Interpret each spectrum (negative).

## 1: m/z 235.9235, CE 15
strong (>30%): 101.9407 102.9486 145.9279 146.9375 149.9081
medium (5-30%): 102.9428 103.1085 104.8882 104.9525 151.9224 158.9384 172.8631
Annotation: Likely inorganic or metal-containing ion. (p = 0.80). RT = 13.9 min

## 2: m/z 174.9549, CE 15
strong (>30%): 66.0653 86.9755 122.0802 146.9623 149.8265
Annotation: Likely inorganic or metal-containing ion. A better scan would help confirm this. (p = 0.78). RT = 13.6 min

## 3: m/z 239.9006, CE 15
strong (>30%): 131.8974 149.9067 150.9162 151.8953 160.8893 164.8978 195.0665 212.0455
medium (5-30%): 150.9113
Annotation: Likely inorganic or metal-containing ion. A better scan would help confirm this. (p = 0.78). RT = 14.2 min

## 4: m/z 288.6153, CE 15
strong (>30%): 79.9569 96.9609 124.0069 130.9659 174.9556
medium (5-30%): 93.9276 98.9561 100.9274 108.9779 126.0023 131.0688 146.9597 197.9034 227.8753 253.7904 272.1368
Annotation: Likely multiply charged ion. Another ion of the same compound would help confirm this. (p = 0.90) The spectrum may be mixed. RT = 13.5 min

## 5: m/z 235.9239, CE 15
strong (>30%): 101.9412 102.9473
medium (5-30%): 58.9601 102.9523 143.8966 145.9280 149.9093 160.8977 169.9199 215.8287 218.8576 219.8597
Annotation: Likely inorganic or metal-containing ion. A better scan would help confirm this. (p = 0.75). RT = 14.2 min

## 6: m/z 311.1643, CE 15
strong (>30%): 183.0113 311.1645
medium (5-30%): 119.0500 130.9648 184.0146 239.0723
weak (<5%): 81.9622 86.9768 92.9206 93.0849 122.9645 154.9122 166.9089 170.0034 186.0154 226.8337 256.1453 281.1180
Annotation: Ion formula probably C20H23O3-. A better scan would help confirm this. Some main peaks are unassigned, so the spectrum may be mixed. RT = 13.5 min

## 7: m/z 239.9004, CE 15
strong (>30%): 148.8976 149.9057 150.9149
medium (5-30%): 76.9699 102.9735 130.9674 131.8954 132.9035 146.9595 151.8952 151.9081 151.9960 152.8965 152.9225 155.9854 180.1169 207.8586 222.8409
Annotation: Likely inorganic or metal-containing ion. A better scan would help confirm this. (p = 0.78). RT = 13.7 min

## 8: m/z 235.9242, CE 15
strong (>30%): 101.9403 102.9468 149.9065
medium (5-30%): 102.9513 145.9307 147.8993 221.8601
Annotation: Likely inorganic or metal-containing ion. (p = 0.80). RT = 14.3 min

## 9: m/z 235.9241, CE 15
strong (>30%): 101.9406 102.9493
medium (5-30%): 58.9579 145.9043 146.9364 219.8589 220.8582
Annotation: Likely inorganic or metal-containing ion. (p = 0.80). RT = 14.6 min

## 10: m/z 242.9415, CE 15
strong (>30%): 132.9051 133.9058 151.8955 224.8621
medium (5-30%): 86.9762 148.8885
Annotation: Likely inorganic or metal-containing ion. A better scan would help confirm this. (p = 0.77). RT = 14.6 min

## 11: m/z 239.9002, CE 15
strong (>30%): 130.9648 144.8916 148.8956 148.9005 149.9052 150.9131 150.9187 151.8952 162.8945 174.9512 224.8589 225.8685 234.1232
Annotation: Likely inorganic or metal-containing ion. A better scan would help confirm this. (p = 0.78). RT = 14.6 min

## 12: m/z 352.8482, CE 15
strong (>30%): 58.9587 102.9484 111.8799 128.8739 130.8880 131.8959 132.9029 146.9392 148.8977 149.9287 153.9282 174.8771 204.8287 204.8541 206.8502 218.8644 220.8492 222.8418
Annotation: Likely inorganic or metal-containing ion. A better scan would help confirm this. (p = 0.78). RT = 13.8 min

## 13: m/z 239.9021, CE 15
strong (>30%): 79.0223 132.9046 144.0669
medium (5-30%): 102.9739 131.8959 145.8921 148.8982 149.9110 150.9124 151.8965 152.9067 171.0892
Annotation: Likely inorganic or metal-containing ion. A better scan would help confirm this. (p = 0.77). RT = 14.4 min

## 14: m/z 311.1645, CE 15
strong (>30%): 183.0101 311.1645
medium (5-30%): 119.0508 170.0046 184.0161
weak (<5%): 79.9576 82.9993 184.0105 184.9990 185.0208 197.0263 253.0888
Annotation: Candidate ion formulas, none certain: C20H23O3- 0.94. Top candidate: [M-H]- of C20H24O3. RT = 13.0 min

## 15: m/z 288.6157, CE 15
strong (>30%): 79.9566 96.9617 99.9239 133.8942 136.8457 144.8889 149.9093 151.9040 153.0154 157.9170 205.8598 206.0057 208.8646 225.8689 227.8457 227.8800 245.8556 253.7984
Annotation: Likely multiply charged ion. Another ion of the same compound would help confirm this. (p = 0.90). RT = 13.7 min

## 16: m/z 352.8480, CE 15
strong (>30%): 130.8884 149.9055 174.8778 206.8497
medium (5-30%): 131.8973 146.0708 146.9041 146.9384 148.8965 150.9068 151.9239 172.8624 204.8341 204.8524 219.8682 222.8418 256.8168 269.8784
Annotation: Likely inorganic or metal-containing ion. A better scan would help confirm this. (p = 0.78). RT = 14.0 min

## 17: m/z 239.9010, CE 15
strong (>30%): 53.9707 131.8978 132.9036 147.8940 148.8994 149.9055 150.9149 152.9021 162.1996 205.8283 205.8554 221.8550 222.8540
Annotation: Likely inorganic or metal-containing ion. A better scan would help confirm this. (p = 0.78). RT = 14.0 min

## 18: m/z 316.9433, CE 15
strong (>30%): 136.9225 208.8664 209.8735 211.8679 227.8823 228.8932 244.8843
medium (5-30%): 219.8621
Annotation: Likely inorganic or metal-containing ion. A better scan would help confirm this. (p = 0.77). RT = 14.5 min

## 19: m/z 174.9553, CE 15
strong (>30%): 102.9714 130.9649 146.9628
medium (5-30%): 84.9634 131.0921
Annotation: Likely inorganic or metal-containing ion. A better scan would help confirm this. (p = 0.78). RT = 13.9 min

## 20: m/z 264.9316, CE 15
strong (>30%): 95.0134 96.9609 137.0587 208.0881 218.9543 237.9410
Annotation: Likely inorganic or metal-containing ion. A better scan would help confirm this. (p = 0.78). RT = 12.9 min

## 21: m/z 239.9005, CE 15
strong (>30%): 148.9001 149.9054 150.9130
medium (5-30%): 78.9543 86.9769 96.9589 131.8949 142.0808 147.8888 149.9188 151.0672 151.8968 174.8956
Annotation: Likely inorganic or metal-containing ion. A better scan would help confirm this. (p = 0.78). RT = 13.9 min

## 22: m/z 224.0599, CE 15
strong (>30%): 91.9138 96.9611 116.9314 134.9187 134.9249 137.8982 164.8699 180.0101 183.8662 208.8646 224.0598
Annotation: Likely multiply charged ion. Another ion of the same compound would help confirm this. (p = 0.90). RT = 13.5 min

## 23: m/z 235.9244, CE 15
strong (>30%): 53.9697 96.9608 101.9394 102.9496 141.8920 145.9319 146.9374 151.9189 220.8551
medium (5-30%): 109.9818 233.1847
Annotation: Likely inorganic or metal-containing ion. A better scan would help confirm this. (p = 0.78). RT = 14.4 min

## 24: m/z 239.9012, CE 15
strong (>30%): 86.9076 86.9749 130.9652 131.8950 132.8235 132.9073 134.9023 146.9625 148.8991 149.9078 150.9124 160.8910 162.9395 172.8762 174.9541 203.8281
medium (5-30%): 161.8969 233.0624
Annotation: Likely inorganic or metal-containing ion. A better scan would help confirm this. (p = 0.78). RT = 14.5 min

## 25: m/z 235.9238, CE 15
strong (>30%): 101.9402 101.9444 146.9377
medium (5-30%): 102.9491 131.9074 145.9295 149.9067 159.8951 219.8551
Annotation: Likely inorganic or metal-containing ion. (p = 0.80). RT = 14.0 min

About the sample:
MS platform: Waters SYNAPT G2-S
